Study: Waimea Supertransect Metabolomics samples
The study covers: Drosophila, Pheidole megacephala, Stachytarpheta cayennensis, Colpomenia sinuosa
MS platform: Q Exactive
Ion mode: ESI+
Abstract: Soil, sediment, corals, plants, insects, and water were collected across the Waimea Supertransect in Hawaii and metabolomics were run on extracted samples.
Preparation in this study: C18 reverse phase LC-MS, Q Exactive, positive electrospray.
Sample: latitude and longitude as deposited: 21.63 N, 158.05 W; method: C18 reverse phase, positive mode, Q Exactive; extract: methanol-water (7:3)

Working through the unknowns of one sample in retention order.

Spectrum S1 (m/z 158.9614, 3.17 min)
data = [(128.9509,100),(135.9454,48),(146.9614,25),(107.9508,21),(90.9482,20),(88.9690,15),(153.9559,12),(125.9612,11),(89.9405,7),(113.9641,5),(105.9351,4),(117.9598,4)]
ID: Likely inorganic or metal-containing ion.

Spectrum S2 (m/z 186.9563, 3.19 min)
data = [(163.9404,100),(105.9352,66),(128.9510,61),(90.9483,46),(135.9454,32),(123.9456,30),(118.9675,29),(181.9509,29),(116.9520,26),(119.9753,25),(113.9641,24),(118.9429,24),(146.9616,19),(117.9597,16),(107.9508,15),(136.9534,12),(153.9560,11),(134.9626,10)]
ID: Likely inorganic or metal-containing ion.

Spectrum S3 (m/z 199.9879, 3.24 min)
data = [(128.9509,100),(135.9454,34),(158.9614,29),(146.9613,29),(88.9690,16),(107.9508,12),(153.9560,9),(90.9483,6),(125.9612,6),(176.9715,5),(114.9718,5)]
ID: Likely inorganic or metal-containing ion.

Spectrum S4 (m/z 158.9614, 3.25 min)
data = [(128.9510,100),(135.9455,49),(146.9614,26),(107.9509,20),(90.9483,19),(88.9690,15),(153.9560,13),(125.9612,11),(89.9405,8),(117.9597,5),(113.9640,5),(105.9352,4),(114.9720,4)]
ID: Likely inorganic or metal-containing ion.

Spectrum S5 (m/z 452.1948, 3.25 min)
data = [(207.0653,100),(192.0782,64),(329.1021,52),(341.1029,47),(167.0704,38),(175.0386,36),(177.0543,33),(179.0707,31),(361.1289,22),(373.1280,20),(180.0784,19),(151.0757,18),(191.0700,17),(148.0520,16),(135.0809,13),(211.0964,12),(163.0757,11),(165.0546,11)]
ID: Small ions: 135.0809 C9H11O+.

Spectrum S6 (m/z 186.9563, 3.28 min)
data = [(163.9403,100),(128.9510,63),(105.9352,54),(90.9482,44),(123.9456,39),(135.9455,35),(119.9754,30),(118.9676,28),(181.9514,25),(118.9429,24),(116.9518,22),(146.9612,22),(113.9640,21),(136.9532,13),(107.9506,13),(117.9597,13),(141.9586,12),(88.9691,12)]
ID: Likely inorganic or metal-containing ion.

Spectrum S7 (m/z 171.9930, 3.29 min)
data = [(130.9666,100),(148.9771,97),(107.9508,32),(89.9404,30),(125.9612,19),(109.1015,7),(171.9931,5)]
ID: Likely inorganic or metal-containing ion.

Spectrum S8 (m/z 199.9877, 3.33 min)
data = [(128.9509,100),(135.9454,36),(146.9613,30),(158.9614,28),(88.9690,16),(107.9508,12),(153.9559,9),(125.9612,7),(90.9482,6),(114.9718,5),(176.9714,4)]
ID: Likely inorganic or metal-containing ion.

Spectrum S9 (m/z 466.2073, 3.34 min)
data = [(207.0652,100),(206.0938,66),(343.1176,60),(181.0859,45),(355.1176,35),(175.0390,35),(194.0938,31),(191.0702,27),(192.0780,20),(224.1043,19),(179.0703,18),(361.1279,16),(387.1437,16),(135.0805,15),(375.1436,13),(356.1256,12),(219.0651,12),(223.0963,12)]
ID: Ion formula probably C23H32NO9+.
Annotated peaks: 135.0805 = C9H11O+ | 175.0390 = C10H7O3+ | 179.0703 = C10H11O3+ | 181.0859 = C10H13O3+ | 191.0702 = C11H11O3+ | 192.0780 = C11H12O3+• | 194.0938 = C11H14O3+• | 206.0938 = C12H14O3+• | 207.0652 = C11H11O4+ | 219.0651 = C12H11O4+ | 223.0963 = C12H15O4+ | 224.1043 = C12H16O4+• | 355.1176 = C20H19O6+ loss of C3H13NO3 | 356.1256 = C20H20O6+•

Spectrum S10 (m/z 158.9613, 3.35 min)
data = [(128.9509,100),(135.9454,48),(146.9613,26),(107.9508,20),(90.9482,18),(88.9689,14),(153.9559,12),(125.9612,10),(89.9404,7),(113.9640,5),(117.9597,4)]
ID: Likely inorganic or metal-containing ion.

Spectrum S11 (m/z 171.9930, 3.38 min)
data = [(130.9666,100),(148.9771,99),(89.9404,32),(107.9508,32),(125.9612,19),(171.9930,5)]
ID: Likely inorganic or metal-containing ion.

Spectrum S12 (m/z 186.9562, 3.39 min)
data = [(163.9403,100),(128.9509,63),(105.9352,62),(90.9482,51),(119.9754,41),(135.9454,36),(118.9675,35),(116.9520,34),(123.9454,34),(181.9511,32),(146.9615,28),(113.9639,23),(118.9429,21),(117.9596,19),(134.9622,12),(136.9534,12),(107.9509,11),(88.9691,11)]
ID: Likely inorganic or metal-containing ion.

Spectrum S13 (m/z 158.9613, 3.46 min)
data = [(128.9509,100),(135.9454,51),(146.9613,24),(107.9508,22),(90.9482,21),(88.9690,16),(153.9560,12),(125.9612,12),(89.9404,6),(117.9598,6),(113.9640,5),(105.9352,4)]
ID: Likely inorganic or metal-containing ion.

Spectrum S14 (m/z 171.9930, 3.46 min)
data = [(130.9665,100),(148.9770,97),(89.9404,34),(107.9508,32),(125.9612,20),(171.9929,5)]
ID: Likely inorganic or metal-containing ion.

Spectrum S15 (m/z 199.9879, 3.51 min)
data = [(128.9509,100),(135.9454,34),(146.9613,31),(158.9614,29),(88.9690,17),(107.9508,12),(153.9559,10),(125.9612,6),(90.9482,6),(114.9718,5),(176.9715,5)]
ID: Likely inorganic or metal-containing ion.

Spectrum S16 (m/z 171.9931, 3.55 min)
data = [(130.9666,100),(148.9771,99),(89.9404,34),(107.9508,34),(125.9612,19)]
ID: Likely inorganic or metal-containing ion.

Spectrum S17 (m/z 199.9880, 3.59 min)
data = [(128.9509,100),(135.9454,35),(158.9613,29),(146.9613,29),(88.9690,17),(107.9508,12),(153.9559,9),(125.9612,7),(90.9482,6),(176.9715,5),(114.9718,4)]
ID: Likely inorganic or metal-containing ion.

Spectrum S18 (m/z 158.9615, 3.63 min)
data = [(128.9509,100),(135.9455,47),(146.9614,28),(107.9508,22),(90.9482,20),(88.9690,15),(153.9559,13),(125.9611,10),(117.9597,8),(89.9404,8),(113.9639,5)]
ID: Likely inorganic or metal-containing ion.

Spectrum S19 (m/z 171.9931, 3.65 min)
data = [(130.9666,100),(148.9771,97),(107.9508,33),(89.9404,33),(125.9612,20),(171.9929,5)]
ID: Likely inorganic or metal-containing ion.

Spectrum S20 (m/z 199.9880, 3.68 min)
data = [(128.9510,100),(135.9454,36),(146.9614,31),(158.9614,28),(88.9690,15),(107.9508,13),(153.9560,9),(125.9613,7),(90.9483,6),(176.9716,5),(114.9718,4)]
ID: Likely inorganic or metal-containing ion.

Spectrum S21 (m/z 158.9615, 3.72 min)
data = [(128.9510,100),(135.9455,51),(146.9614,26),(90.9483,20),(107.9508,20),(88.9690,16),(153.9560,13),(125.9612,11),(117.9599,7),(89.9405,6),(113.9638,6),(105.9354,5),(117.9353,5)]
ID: Likely inorganic or metal-containing ion.

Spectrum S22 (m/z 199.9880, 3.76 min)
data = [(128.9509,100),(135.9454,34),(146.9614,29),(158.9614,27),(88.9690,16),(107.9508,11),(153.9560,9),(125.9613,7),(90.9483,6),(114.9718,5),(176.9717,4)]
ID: Likely inorganic or metal-containing ion.

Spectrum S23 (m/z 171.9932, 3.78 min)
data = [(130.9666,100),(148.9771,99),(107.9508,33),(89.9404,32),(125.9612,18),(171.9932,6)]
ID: Likely inorganic or metal-containing ion.

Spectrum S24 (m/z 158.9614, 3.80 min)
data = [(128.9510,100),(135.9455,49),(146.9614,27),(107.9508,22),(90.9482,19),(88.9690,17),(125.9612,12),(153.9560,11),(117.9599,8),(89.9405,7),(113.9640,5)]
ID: Likely inorganic or metal-containing ion.

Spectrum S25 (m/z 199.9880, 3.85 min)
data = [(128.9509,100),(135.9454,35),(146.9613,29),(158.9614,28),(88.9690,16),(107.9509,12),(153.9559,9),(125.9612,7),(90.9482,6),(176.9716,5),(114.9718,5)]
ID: Likely inorganic or metal-containing ion.
